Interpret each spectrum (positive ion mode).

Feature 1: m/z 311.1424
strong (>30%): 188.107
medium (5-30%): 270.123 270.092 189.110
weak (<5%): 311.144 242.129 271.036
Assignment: Best ion formula, uncertain: C15H23N2O3S+. It comes off at 614 s.
Peak formulas, by exact mass: 311.144 = precursor; 188.107 = C12H14NO+

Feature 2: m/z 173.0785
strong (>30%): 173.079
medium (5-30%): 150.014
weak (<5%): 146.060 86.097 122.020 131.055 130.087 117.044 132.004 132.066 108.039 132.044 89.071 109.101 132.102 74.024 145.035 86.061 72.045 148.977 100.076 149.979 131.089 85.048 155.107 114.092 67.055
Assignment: Low-mass fragments fit 132.066 C5H10NO3+, 100.076 C5H10NO+. Formula: undetermined. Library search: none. It comes off at 615 s.

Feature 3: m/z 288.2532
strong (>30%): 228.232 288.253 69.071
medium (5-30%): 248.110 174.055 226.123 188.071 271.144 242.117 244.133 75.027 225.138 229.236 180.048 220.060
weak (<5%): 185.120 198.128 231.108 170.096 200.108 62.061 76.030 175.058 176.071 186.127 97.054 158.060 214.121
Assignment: Likely formula C16H33NO3 ([M+H]+, ion C16H34NO3+). It comes off at 621 s.
Peak formulas, by exact mass: 288.253 = precursor; 228.232 = C14H30NO+; 69.071 = C5H9+

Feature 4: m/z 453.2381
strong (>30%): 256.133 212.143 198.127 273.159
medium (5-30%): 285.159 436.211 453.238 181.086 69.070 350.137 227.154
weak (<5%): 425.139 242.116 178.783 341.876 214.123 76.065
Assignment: Best ion formula, uncertain: C26H33N2O5+. It comes off at 617 s.
Peak formulas, by exact mass: 453.238 = precursor; 436.211 = C26H30NO5+; 350.137 = C21H20NO4+; 285.159 = C17H21N2O2+; 273.159 = C16H21N2O2+; 256.133 = C16H18NO2+; 227.154 = C15H19N2+; 212.143 = C15H18N+; 198.127 = C14H16N+; 181.086 = C10H13O3+; 69.070 = C5H9+

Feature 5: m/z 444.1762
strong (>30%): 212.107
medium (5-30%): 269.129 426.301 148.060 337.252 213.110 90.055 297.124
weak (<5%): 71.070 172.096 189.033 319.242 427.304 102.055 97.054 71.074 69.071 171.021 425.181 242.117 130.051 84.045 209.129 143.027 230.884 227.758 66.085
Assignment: Low-mass fragments fit 90.055 C3H8NO2+. Ranked ion formulas (unconfirmed): C22H26N3O7+, score 0.38. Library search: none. It comes off at 617 s.

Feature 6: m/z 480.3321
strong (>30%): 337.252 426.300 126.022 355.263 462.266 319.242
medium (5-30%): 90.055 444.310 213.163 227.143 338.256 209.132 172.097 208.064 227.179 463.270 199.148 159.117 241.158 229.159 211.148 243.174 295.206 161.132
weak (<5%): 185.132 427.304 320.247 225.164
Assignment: [M+H]+ of C27H45NO6; probably Ala-CA, CC(NC(=O)CCC(C)C1CCC2C3C(O)CC4CC(O)CCC4(C)C3CC(O)C12C)C(=O)O or a near isomer. Likely class: Steroids and steroid derivatives. It comes off at 618 s.
Ranked candidates for C27H45NO6 [M+H]+: Ala-CA, CC(NC(=O)CCC(C)C1CCC2C3C(O)CC4CC(O)CCC4(C)C3CC(O)C12C)C(=O)O (20%); CC(CCC(=O)NCCC(=O)O)C1CCC2C3C(O)CC4CC(O)CCC4(C)C3CC(O)C12C (9%); Cholylsarcosine, CC(CCC(=O)N(C)CC(=O)O)C1CCC2C3C(O)CC4CC(O)CCC4(C)C3CC(O)C12C (4%); other (67%)
Peak formulas, by exact mass: 444.310 = C27H42NO4+; 426.300 = C27H40NO3+; 355.263 = C24H35O2+; 337.252 = C24H33O+; 319.242 = C24H31+; 243.174 = C17H23O+; 241.158 = C17H21O+; 229.159 = C16H21O+; 227.179 = C17H23+; 227.143 = C16H19O+; 213.163 = C16H21+; 211.148 = C16H19+; 209.132 = C16H17+; 199.148 = C15H19+; 172.097 = C8H14NO3+; 161.132 = C12H17+; 159.117 = C12H15+; 90.055 = C3H8NO2+

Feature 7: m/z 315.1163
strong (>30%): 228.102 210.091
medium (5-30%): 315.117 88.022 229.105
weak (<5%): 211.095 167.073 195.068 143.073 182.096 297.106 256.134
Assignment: Ranked ion formulas (unconfirmed): C17H19N2O2S+, score 0.82. If right, neutral C17H18N2O2S, [M+H]+. Under C17H19N2O2S+: assigned ions: 228.102 C14H14NO2+, 210.091 C14H12NO+, 88.022 C3H6NS+. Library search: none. It comes off at 615 s.

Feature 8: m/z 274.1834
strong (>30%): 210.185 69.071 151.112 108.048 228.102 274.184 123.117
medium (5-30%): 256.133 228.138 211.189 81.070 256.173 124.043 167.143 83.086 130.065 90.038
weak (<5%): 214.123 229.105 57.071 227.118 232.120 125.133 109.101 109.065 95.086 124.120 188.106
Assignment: Likely formula C14H27NO2S ([M+H]+, ion C14H28NO2S+). It comes off at 618 s.
Peak formulas, by exact mass: 274.184 = precursor; 256.173 = C14H26NOS+; 210.185 = C13H24NO+; 167.143 = C11H19O+; 151.112 = C10H15O+; 124.043 = C3H10NO2S+; 123.117 = C9H15+; 108.048 = C3H10NOS+; 90.038 = C3H8NS+; 83.086 = C6H11+; 81.070 = C6H9+; 69.071 = C5H9+

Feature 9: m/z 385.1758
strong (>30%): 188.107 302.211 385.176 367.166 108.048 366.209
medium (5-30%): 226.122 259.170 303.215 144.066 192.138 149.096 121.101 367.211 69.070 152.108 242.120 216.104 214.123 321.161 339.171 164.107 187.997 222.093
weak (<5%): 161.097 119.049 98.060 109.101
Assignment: Likely formula C21H24N2O5 ([M+H]+, ion C21H25N2O5+). It comes off at 622 s.
Peak formulas, by exact mass: 385.176 = precursor; 367.166 = C21H23N2O4+; 339.171 = C20H23N2O3+; 321.161 = C20H21N2O2+; 259.170 = C17H23O2+; 226.122 = C15H16NO+; 214.123 = C14H16NO+; 192.138 = C12H18NO+; 188.107 = C12H14NO+; 164.107 = C10H14NO+; 161.097 = C11H13O+; 152.108 = C9H14NO+; 149.096 = C10H13O+; 144.066 = C6H10NO3+; 121.101 = C9H13+; 119.049 = C8H7O+; 109.101 = C8H13+; 98.060 = C5H8NO+; 69.070 = C5H9+

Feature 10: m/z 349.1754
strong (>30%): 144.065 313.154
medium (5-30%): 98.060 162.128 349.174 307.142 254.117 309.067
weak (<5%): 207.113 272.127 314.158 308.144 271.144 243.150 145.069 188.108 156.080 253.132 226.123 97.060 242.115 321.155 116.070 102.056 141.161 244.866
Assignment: Best ion formula, uncertain: C18H25N2O5+. It comes off at 621 s.
Peak formulas, by exact mass: 349.174 = precursor; 313.154 = C18H21N2O3+; 272.127 = C16H18NO3+; 254.117 = C16H16NO2+; 207.113 = C11H15N2O2+; 162.128 = C11H16N+; 144.065 = C6H10NO3+; 98.060 = C5H8NO+

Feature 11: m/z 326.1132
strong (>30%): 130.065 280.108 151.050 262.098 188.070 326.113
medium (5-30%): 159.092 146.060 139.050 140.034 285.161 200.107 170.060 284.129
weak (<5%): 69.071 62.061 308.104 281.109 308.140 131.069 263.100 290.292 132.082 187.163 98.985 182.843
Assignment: Tentatively O=C(NC(Cc1c[nH]c2ccccc12)C(=O)O)c1ncccc1O or a related isomer (C17H15N3O4, [M+H]+). Likely class: Carboxylic acids and derivatives. It comes off at 619 s.
Ranked candidates for C17H15N3O4 [M+H]+: O=C(NC(Cc1c[nH]c2ccccc12)C(=O)O)c1ncccc1O (19%); O=C(NC(Cc1c[nH]c2ccccc12)C(=O)O)c1cccnc1O (8%); other (73%)
Peak formulas, by exact mass: 326.113 = precursor; 308.104 = C17H14N3O3+; 280.108 = C16H14N3O2+; 262.098 = C16H12N3O+; 200.107 = C13H14NO+; 188.070 = C11H10NO2+; 170.060 = C11H8NO+; 159.092 = C10H11N2+; 151.050 = C7H7N2O2+; 146.060 = C9H8NO+; 140.034 = C6H6NO3+; 139.050 = C6H7N2O2+; 130.065 = C9H8N+; 69.071 = C5H9+; 62.061 = C2H8NO+

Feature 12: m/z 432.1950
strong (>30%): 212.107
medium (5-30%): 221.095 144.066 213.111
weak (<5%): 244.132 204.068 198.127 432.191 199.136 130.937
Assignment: Low-mass fragments fit 144.066 C6H10NO3+. Ranked ion formulas (unconfirmed): C22H30N3O4S+, score 0.42. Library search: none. It comes off at 617 s.

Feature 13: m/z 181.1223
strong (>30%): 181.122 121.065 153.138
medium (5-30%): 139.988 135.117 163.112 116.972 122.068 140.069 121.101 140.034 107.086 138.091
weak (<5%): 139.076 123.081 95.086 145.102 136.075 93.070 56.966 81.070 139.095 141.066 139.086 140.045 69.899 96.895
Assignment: Likely formula C11H16O2 ([M+H]+, ion C11H17O2+). It comes off at 623 s.

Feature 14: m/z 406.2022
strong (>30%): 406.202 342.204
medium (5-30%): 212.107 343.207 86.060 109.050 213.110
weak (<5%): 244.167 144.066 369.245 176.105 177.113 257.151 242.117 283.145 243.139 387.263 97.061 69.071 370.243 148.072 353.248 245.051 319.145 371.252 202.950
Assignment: Low-mass fragments fit 144.066 C6H10NO3+, 86.060 C4H8NO+. Formula: undetermined. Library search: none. It comes off at 622 s.

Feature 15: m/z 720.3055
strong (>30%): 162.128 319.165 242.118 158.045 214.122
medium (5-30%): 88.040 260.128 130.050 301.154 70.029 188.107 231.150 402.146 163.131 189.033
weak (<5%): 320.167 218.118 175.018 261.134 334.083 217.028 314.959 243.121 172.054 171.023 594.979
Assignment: Low-mass fragments fit 162.128 C11H16N+, 130.050 C5H8NO3+, 88.040 C3H6NO2+, 70.029 C3H4NO+. Formula: undetermined. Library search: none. It comes off at 614 s.

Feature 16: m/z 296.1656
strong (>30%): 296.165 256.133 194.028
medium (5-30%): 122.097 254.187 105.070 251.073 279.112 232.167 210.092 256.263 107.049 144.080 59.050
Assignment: Likely formula C14H27NO2S ([M+Na]+, ion C14H27NNaO2S+). This ion alone may not settle the call. It comes off at 617 s.
Peak formulas, by exact mass: 296.165 = precursor; 256.133 = C11H23NNaO2S+; 232.167 = C13H23NNaO+; 210.092 = C9H17NNaOS+; 122.097 = C8H12N+; 107.049 = C7H7O+; 105.070 = C8H9+

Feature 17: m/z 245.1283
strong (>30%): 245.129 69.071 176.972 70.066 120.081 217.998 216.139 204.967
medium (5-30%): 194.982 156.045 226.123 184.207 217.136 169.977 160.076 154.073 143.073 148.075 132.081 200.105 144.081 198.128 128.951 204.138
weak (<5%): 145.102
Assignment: Ion formula C14H17N2O2+; adduct and structure open. It comes off at 620 s.

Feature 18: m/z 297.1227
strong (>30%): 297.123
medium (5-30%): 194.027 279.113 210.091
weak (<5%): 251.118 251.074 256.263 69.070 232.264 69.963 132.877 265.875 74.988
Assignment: Mass differences fit H2O to 279.113, CH2O2 to 251.118. Low-mass fragments fit 69.070 C5H9+. Formula: undetermined. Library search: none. It comes off at 615 s.

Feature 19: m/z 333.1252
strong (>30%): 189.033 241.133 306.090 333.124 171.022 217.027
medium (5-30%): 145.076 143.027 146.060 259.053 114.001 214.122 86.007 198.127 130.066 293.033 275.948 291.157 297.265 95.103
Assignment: Low-mass fragments fit 145.076 C9H9N2+, 130.066 C9H8N+. Formula: undetermined. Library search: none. It comes off at 616 s.

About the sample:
Organisms in the study include: Maribacter ulvicola strain DSM 15366, Algoriphagus sp. PR1, Zobellia uliginosa, Labrenzia sp. 011
Extract: SPE with methanol steps (20, 50, 100%)
Medium: marine broth
Title: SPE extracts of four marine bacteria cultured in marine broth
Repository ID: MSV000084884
